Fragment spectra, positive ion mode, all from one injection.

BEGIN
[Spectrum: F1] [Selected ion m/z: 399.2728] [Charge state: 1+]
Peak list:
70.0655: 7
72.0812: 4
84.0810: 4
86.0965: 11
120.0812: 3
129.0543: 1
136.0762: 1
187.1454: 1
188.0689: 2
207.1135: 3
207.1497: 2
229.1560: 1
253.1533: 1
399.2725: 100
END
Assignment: By mass alone: 136.0762 C8H10NO+, 120.0812 C8H10N+, 86.0965 C5H12N+, 84.0810 C5H10N+, 72.0812 C4H10N+, 70.0655 C4H8N+. It comes off at 190 s.

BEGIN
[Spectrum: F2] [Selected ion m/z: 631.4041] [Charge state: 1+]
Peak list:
70.0654: 30 C4H8N+
72.0811: 64 C4H10N+
86.0965: 100 C5H12N+
110.0713: 9 C5H8N3+
120.0809: 16 C8H10N+
136.0759: 14 C8H10NO+
159.1132: 12 C7H15N2O2+
171.0767: 8 C7H11N2O3+
185.1650: 34 C10H21N2O+
187.1077: 9 C8H15N2O3+
201.1236: 10 C9H17N2O3+
213.1601: 25 C11H21N2O2+
270.1450: 18 C12H20N3O4+
383.2293: 15
END
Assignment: [M+H]+ of C29H54N6O9; a weak lead is CC(C)CC(N)C(=O)NC(C(=O)NC(C(=O)NC(C(=O)NC(CO)C(=O)NC(CC(C)C)C(=O)O)C(C)C)C(C)O)C(C)C or something close to it. (p = 0.51). It comes off at 190 s.

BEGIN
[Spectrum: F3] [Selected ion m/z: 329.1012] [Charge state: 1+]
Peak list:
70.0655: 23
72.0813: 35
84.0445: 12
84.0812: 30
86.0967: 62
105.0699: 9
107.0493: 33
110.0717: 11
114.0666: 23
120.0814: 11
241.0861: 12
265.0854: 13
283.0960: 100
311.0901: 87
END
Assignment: Formula candidates: C13H18ClN4O4+ (100% of fragment height). Mass differences fit H2O to 311.0901, CH2O2 to 283.0960, CH2O2 + H2O to 265.0854. By mass alone: 120.0814 C8H10N+, 107.0493 C7H7O+, 105.0699 C8H9+, 86.0967 C5H12N+, 84.0812 C5H10N+, 84.0445 C4H6NO+, 72.0813 C4H10N+, 70.0655 C4H8N+. It comes off at 191 s.

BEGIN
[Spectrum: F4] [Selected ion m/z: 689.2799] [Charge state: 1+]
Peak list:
70.0655: 72 C4H8N+
72.0811: 29 C4H10N+
84.0811: 11 C5H10N+
86.0966: 59 C5H12N+
110.0711: 6 C5H8N3+
116.0709: 18 C5H10NO2+
120.0811: 24 C8H10N+
179.0552: 20 C6H11O6+
213.1237: 100 C10H17N2O3+
301.1211: 6
345.1413: 7
361.1148: 27
393.1434: 6
657.2540: 15 C33H38N4NaO9+
END
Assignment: Tentative composition C34H42N4NaO10+. Another ion of the same compound would help confirm this. (p = 0.68). It comes off at 191 s.

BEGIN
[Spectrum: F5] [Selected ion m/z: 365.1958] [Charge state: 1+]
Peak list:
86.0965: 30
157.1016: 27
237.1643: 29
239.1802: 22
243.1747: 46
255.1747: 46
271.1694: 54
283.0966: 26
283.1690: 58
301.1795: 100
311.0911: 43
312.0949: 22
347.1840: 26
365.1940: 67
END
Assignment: Mass differences fit CH2O2 + H2O to 301.1795. By mass alone: 157.1016 C12H13+, 86.0965 C5H12N+. It comes off at 191 s.

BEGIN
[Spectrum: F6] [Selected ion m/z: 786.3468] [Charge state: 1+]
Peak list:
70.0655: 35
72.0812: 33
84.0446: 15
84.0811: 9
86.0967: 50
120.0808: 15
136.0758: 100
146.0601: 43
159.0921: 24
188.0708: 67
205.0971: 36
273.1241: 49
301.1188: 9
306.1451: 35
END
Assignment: By mass alone: 159.0921 C10H11N2+, 120.0808 C8H10N+, 86.0967 C5H12N+, 84.0811 C5H10N+, 84.0446 C4H6NO+, 72.0812 C4H10N+, 70.0655 C4H8N+. It comes off at 191 s.

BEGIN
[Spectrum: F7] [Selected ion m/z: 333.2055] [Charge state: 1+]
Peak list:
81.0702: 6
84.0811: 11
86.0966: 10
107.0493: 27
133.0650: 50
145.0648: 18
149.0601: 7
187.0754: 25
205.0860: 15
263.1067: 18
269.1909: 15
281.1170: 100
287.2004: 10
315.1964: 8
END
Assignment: Mass differences fit CH2O2 to 287.2004, CH2O2 + H2O to 269.1909. By mass alone: 107.0493 C7H7O+, 86.0966 C5H12N+, 84.0811 C5H10N+, 81.0702 C6H9+. It comes off at 192 s.

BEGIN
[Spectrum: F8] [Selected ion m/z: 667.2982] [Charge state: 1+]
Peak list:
70.0655: 18 C4H8N+
86.0967: 35 C5H12N+
120.0812: 15 C8H10N+
140.0706: 14 C7H10NO2+
164.0710: 15 C9H10NO2+
166.0866: 14 C9H12NO2+
311.1380: 21 C18H19N2O3+
337.1183: 100 C19H17N2O4+
338.1255: 37
339.1339: 15 C19H19N2O4+
369.1457: 20 C20H21N2O5+
452.2194: 19 C25H30N3O5+
478.1966: 18 C26H28N3O6+
510.2234: 20 C27H32N3O7+
END
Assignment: Tentative composition C34H43N4O10+. A better scan would help confirm this. (p = 0.71). It comes off at 194 s.

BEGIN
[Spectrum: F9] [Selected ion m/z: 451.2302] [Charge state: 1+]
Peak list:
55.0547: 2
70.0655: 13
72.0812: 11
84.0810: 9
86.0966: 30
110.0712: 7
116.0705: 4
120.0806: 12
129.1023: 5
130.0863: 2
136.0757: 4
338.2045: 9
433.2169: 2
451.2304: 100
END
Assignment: Formula candidates: C20H31N6O6+ (97% of fragment height). By mass alone: 120.0806 C8H10N+, 116.0705 C5H10NO2+, 110.0712 C5H8N3+, 86.0966 C5H12N+, 84.0810 C5H10N+, 72.0812 C4H10N+, 70.0655 C4H8N+, 55.0547 C4H7+. It comes off at 194 s.

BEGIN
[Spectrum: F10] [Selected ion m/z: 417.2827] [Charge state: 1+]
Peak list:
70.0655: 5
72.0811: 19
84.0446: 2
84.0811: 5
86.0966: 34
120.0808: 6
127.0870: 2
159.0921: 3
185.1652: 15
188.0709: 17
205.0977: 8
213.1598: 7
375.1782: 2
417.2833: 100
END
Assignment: By mass alone: 159.0921 C10H11N2+, 120.0808 C8H10N+, 86.0966 C5H12N+, 84.0811 C5H10N+, 84.0446 C4H6NO+, 72.0811 C4H10N+, 70.0655 C4H8N+. It comes off at 194 s.

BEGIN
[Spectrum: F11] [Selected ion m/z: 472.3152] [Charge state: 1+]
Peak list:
70.0655: 18 C4H8N+
72.0811: 17 C4H10N+
84.0811: 12 C5H10N+
86.0966: 100 C5H12N+
114.1028: 12 C5H12N3+
120.0808: 7 C8H10N+
141.1024: 8 C7H13N2O+
155.1180: 13 C8H15N2O+
183.1134: 12 C9H15N2O2+
199.1808: 6 C11H23N2O+
200.1396: 72 C9H18N3O2+
228.1347: 32 C10H18N3O3+
245.1859: 13 C12H25N2O3+
341.2188: 12 C16H29N4O4+
END
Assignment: C22H42N5O6+; most likely C22H41N5O6 as [M+H]+. No structure assigned. (p = 0.90). It comes off at 195 s.

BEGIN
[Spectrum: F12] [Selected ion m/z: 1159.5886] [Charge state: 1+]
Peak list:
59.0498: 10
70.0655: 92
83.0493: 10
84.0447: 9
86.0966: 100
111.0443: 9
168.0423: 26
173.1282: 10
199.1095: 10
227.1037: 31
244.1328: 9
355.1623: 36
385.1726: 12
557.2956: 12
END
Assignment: By mass alone: 111.0443 C6H7O2+, 86.0966 C5H12N+, 84.0447 C4H6NO+, 83.0493 C5H7O+, 70.0655 C4H8N+, 59.0498 C3H7O+. It comes off at 195 s.

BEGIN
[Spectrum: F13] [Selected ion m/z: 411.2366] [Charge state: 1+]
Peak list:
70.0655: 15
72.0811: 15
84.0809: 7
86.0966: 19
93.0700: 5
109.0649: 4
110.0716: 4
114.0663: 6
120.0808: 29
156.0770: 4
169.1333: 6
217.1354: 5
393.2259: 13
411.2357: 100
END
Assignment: Mass differences fit H2O to 393.2259. By mass alone: 120.0808 C8H10N+, 109.0649 C7H9O+, 93.0700 C7H9+, 86.0966 C5H12N+, 84.0809 C5H10N+, 72.0811 C4H10N+, 70.0655 C4H8N+. It comes off at 196 s.

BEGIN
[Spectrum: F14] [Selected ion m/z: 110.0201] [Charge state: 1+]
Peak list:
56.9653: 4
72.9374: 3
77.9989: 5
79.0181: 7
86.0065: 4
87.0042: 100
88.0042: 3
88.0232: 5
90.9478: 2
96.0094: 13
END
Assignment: Reads as magnesium adduct ion (MgC2H7O2Na+). (p = 0.81). It comes off at 196 s.

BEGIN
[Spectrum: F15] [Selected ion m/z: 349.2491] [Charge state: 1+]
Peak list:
70.0655: 14 C4H8N+
72.0811: 11 C4H10N+
81.0701: 12 C6H9+
84.0810: 26 C5H10N+
86.0967: 33 C5H12N+
95.0856: 14 C7H11+
105.0702: 12 C8H9+
107.0490: 13 C7H7O+
110.0714: 14
120.0808: 15 C8H10N+
130.0863: 7 C6H12NO2+
178.1589: 18 C12H20N+
304.2006: 11
349.2492: 100 precursor
END
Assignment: Tentative composition C20H33N2O3+. (p = 0.54). It comes off at 196 s.

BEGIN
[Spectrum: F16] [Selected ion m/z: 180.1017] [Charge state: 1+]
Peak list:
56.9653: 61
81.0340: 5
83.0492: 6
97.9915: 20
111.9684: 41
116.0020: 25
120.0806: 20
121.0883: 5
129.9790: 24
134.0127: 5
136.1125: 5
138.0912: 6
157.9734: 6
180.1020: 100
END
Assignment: Ion formula C10H14NO2+; adduct and structure open. Some main peaks are unassigned, so the spectrum may be mixed. It comes off at 197 s.

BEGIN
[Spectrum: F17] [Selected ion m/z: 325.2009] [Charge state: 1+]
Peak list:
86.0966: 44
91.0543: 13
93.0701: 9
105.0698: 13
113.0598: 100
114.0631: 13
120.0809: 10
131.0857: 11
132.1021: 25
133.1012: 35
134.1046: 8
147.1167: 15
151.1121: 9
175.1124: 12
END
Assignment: By mass alone: 151.1121 C10H15O+, 147.1167 C11H15+, 133.1012 C10H13+, 132.1021 C6H14NO2+, 131.0857 C10H11+, 120.0809 C8H10N+, 105.0698 C8H9+, 93.0701 C7H9+, 91.0543 C7H7+, 86.0966 C5H12N+. It comes off at 197 s.

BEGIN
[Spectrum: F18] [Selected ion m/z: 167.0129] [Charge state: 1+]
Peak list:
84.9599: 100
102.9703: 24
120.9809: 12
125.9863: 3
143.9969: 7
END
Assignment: Likely inorganic or metal-containing ion. (p = 0.80). It comes off at 197 s.

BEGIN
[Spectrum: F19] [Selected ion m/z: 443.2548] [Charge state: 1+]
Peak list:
70.0654: 20 C4H8N+
72.0811: 54 C4H10N+
84.0810: 17 C5H10N+
86.0966: 62 C5H12N+
107.0491: 24 C7H7O+
114.1027: 46
120.0809: 53 C8H10N+
130.1229: 52 C7H16NO+
131.1293: 24
136.0758: 64 C8H10NO+
206.1177: 100 C12H16NO2+
277.1911: 23 C16H25N2O2+
278.1751: 15 C16H24NO3+
295.2008: 28 C16H27N2O3+
END
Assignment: C25H35N2O5+; most likely C25H34N2O5 as [M+H]+. No structure assigned. A better scan would help confirm this. (p = 0.70). It comes off at 198 s.
Possible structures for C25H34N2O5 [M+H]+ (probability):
O=C(CCc1ccc(O)cc1)NCCCN(CCCCO)C(=O)CCc1ccc(O)cc1 (in silico) 11%
not listed 89%

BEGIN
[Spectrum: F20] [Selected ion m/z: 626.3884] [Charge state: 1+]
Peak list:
70.0655: 75 C4H8N+
72.0812: 36 C4H10N+
86.0966: 100 C5H12N+
104.0529: 14
120.0807: 27 C8H10N+
129.1023: 24 C6H13N2O+
136.0759: 24 C8H10NO+
155.0818: 14 C7H11N2O2+
172.1156: 18
212.1030: 45 C9H14N3O3+
215.1394: 15 C10H19N2O3+
217.1375: 20
297.1915: 24
325.1871: 18
END
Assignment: [M+H]+ of C29H51N7O8; a weak lead is CCC(C)C(NC(=O)CNC(=O)C(CC(C)C)NC(=O)C1CCCN1)C(=O)NC(C(=O)NCC(=O)NCC(=O)O)C(C)CC or something close to it. (p = 0.51). It comes off at 198 s.

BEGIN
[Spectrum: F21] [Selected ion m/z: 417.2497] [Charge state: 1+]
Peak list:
70.0656: 37 C4H8N+
72.0811: 80 C4H10N+
84.0811: 33 C5H10N+
86.0966: 100 C5H12N+
99.0916: 9 C5H11N2+
120.0808: 25 C8H10N+
127.0868: 71 C6H11N2O+
132.0810: 17 C9H10N+
159.0920: 29 C10H11N2+
187.0869: 29 C11H11N2O+
258.1604: 26 C15H20N3O+
286.1549: 19 C16H20N3O2+
301.1542: 9 C17H21N2O3+
394.1203: 10
END
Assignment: [M+H]+ of C22H32N4O4; a weak lead is CC(C)CC(NC(=O)C(N)C(C)C)C(=O)NC(Cc1c[nH]c2ccccc12)C(=O)O or something close to it. (p = 0.52). It comes off at 199 s.
Possible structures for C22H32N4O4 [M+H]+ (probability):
CC(C)CC(NC(=O)C(N)C(C)C)C(=O)NC(Cc1c[nH]c2ccccc12)C(=O)O 13%
CCC(C)C(NC(=O)C(N)C(C)C)C(=O)NC(Cc1c[nH]c2ccccc12)C(=O)O 5%
not listed 82%

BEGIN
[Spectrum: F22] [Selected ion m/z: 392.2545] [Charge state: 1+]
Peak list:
69.0703: 4
70.0656: 4 C4H8N+
72.0810: 4
81.0702: 4
84.0810: 4
86.0966: 100 C5H12N+
93.0698: 4
120.0808: 27 C8H10N+
149.0235: 21 C8H5O3+
166.0864: 4 C9H12NO2+
199.1808: 32 C11H23N2O+
227.1760: 12 C12H23N2O2+
233.1651: 9 C14H21N2O+
279.1705: 7 C15H23N2O3+
END
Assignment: [M+H]+ of C21H33N3O4; a weak lead is Leu-Leu-Phe, CC(C)CC(N)C(=O)NC(CC(C)C)C(=O)NC(Cc1ccccc1)C(=O)O or something close to it. (p = 0.52). It comes off at 199 s.
Possible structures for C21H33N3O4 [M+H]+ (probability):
Leu-Leu-Phe, CC(C)CC(N)C(=O)NC(CC(C)C)C(=O)NC(Cc1ccccc1)C(=O)O 21%
Ile-Leu-Phe, CCC(C)C(N)C(=O)NC(CC(C)C)C(=O)NC(Cc1ccccc1)C(=O)O 5%
Leu-Ile-Phe, CCC(C)C(NC(=O)C(N)CC(C)C)C(=O)NC(Cc1ccccc1)C(=O)O 5%
Ile-Ile-Phe, CCC(C)C(N)C(=O)NC(C(=O)NC(Cc1ccccc1)C(=O)O)C(C)CC 4%
not listed 65%

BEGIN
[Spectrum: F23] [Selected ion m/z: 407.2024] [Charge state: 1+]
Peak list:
70.0655: 100 C4H8N+
72.0811: 25 C4H10N+
84.0809: 22 C5H10N+
85.0399: 27 C3H5N2O+
86.0967: 42 C5H12N+
95.0490: 15 C6H7O+
114.0663: 29 C4H8N3O+
120.0808: 41 C8H10N+
132.0808: 60 C9H10N+
136.0757: 22 C8H10NO+
187.0869: 47 C11H11N2O+
216.1134: 52 C12H14N3O+
244.1087: 37 C13H14N3O2+
391.2113: 23
END
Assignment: Tentative composition C16H28N6NaO5+. The call may need more than this one scan. (p = 0.64). It comes off at 200 s.

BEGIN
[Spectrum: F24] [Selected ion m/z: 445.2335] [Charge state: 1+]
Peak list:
70.0654: 2
72.0811: 58 C4H10N+
86.0965: 11 C5H12N+
89.1073: 2
137.0598: 48 C8H9O2+
173.1288: 4
179.0704: 17 C10H11O3+
249.1600: 6 C14H21N2O2+
250.1439: 100 C14H20NO3+
251.1478: 7
267.1703: 70 C14H23N2O3+
268.1743: 5
445.2335: 21 precursor
END
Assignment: Tentatively JBIR-94, COc1cc(CCC(=O)NCCCCNC(=O)CCc2ccc(O)c(OC)c2)ccc1O (C24H32N2O6, [M+H]+). (p = 0.70). It comes off at 200 s.
Possible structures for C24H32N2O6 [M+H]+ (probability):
JBIR-94, COc1cc(CCC(=O)NCCCCNC(=O)CCc2ccc(O)c(OC)c2)ccc1O 70%
not listed 30%

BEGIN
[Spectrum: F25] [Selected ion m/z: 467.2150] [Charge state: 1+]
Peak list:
70.0656: 10 C4H8N+
72.0811: 13 C4H10N+
84.0810: 11 C5H10N+
86.0966: 52 C5H12N+
110.0714: 32
120.0809: 16 C8H10N+
126.0219: 9
136.0756: 3 C8H10NO+
156.0770: 30
203.1182: 10 C12H15N2O+
251.1214: 6
354.2007: 6
406.1289: 6
467.2159: 100 precursor
END
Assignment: Tentatively JBIR-94, COc1cc(CCC(=O)NCCCCNC(=O)CCc2ccc(O)c(OC)c2)ccc1O (C24H32N2O6, [M+Na]+). Another ion of the same compound would help confirm this. (p = 0.54). It comes off at 201 s.

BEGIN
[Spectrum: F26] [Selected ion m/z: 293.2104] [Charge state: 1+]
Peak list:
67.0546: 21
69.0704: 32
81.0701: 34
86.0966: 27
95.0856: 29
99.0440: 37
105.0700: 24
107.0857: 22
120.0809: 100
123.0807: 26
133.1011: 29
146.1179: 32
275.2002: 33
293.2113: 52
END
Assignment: Mass differences fit H2O to 275.2002. By mass alone: 133.1011 C10H13+, 123.0807 C8H11O+, 107.0857 C8H11+, 105.0700 C8H9+, 95.0856 C7H11+, 86.0966 C5H12N+, 81.0701 C6H9+, 69.0704 C5H9+, 67.0546 C5H7+. It comes off at 202 s.

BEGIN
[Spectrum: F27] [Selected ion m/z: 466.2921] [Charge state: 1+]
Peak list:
69.0704: 5 C5H9+
70.0655: 9 C4H8N+
72.0812: 13 C4H10N+
84.0809: 8 C5H10N+
86.0966: 50 C5H12N+
89.0598: 5
95.0605: 4 C5H7N2+
107.0858: 4 C8H11+
110.0714: 82 C5H8N3+
112.0873: 2
120.0810: 7 C8H10N+
129.1025: 2
156.0770: 100 C6H10N3O2+
466.2924: 54 precursor
END
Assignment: Tentative composition C24H40N3O6+. (p = 0.53). It comes off at 203 s.

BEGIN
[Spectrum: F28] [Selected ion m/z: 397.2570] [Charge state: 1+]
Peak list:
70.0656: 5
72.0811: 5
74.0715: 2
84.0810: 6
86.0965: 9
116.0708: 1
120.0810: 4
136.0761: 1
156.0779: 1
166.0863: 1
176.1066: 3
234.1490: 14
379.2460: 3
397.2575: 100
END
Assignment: Formula candidates: C18H33N6O4+ (94% of fragment height). Mass differences fit H2O to 379.2460. By mass alone: 136.0761 C8H10NO+, 120.0810 C8H10N+, 116.0708 C5H10NO2+, 86.0965 C5H12N+, 84.0810 C5H10N+, 74.0715 C2H8N3+, 72.0811 C4H10N+, 70.0656 C4H8N+. It comes off at 204 s.

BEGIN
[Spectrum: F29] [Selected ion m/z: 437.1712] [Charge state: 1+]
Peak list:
70.0655: 13 C4H8N+
72.0811: 75 C4H10N+
84.0809: 13 C5H10N+
86.0965: 39 C5H12N+
89.0598: 20
130.0863: 7 C6H12NO2+
133.0861: 9
349.0701: 7 C20H13O6+
366.0980: 7 C20H16NO6+
378.0977: 100 C21H16NO6+
379.1014: 11
420.1447: 81 C24H22NO6+
421.1481: 11
437.1664: 49 precursor
END
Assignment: Tentative composition C24H25N2O6+. (p = 0.82). It comes off at 204 s.
